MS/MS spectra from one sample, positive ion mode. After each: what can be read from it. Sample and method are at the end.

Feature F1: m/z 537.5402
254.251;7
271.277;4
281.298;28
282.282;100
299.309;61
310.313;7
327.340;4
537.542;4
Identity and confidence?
Likely formula C34H68N2O2 ([M+H]+, ion C34H69N2O2+). (p = 0.99). RT 58.2 min.
Structure candidates for C34H68N2O2 [M+H]+, most likely first: N-[2-(hexadecanoylamino)ethyl]hexadecanamide, CCCCCCCCCCCCCCCC(=O)NCCNC(=O)CCCCCCCCCCCCCCC, p=30%; CCCCCCCCCCCCCCCCCC(=O)NCCNC(=O)CCCCCCCCCCCCC (in silico), p=4%; none of these, p=66%
Peak assignments: 254.251 C16H32NO+; 281.298 C18H37N2+; 282.282 C18H36NO+; 299.309 C18H39N2O+; 310.313 C20H40NO+; 537.542 C34H69N2O2+ (precursor)

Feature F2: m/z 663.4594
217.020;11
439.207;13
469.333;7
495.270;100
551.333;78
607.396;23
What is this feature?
[M+H]+ of C42H63O4P, probably Tris(2,4-di-tert-butylphenyl)phosphate, CC(C)(C)c1ccc(OP(=O)(Oc2ccc(C(C)(C)C)cc2C(C)(C)C)Oc2ccc(C(C)(C)C)cc2C(C)(C)C)c(C(C)(C)C)c1. Class: Organic phosphoric acids and derivatives. (p = 0.80). RT 57.5 min.
Structure candidates for C42H63O4P [M+H]+, most likely first: Tris(2,4-di-tert-butylphenyl)phosphate, CC(C)(C)c1ccc(OP(=O)(Oc2ccc(C(C)(C)C)cc2C(C)(C)C)Oc2ccc(C(C)(C)C)cc2C(C)(C)C)c(C(C)(C)C)c1, p=80%; tris(3,5-ditert-butylphenyl) phosphate, CC(C)(C)c1cc(OP(=O)(Oc2cc(C(C)(C)C)cc(C(C)(C)C)c2)Oc2cc(C(C)(C)C)cc(C(C)(C)C)c2)cc(C(C)(C)C)c1, p=4%; none of these, p=16%
Peak assignments: 439.207 C26H32O4P+; 495.270 C30H40O4P+; 551.333 C34H48O4P+; 607.396 C38H56O4P+

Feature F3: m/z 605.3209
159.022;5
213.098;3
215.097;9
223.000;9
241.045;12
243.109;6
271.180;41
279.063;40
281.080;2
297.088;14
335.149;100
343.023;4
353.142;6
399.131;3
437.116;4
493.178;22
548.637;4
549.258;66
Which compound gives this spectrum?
Ion formula C33H51O6P2+; adduct and structure open. A better scan would help confirm this. RT 58.0 min.

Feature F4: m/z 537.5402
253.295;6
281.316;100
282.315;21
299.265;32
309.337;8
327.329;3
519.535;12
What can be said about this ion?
Ion formula C34H69N2O2+; adduct and structure open. A better scan would help confirm this. Some main peaks are unassigned, so the spectrum may be mixed. RT 58.2 min.

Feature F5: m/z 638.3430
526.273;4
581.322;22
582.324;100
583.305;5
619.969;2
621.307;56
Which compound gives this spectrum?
Tentative composition C33H54NO7P2+. Another ion of the same compound would help confirm this. RT 58.0 min.

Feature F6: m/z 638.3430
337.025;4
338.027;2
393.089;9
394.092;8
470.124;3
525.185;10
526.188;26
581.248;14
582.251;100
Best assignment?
Tentative composition C33H54NO7P2+. Another ion of the same compound would help confirm this. Some main peaks are unassigned, so the spectrum may be mixed. RT 58.0 min.

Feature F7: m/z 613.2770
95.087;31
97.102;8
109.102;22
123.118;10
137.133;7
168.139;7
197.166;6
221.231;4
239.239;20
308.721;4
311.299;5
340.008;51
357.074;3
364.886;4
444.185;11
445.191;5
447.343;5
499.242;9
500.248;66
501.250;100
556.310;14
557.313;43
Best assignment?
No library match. Formula: undetermined. Fragments with one fitting formula: 137.133 C10H17+, 123.118 C9H15+, 109.102 C8H13+, 97.102 C7H13+, 95.087 C7H11+. RT 58.2 min.

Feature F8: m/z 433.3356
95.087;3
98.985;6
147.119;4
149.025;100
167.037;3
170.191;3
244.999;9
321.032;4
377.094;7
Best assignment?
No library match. Formula candidates: C27H45O4+, score 0.25. RT 58.3 min.

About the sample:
Sample origin: Mus musculus
Instrument: LTQ Orbitrap Velos
Preparation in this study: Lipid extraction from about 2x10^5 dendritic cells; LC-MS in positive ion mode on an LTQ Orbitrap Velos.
Material: dendritic cells
Treatment: mock inoculum
Time: 24 h
Method: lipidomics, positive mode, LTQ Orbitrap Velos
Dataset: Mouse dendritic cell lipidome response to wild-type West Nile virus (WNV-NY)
